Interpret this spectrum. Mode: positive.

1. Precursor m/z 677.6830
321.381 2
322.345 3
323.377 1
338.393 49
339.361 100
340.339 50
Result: Best ion formula, uncertain: C44H87N2O2+. What was isolated is the M+2 isotope of that ion. It comes off at 824 s.

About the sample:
Organism or sample type: Homo sapiens
MS platform: LTQ Velos ETD
Preparation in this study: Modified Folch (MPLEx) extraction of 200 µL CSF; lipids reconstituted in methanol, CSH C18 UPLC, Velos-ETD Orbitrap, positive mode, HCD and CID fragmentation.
Material: cerebrospinal fluid
Clinical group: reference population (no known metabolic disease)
Method: lipidomics LC-MS/MS positive mode
Dataset: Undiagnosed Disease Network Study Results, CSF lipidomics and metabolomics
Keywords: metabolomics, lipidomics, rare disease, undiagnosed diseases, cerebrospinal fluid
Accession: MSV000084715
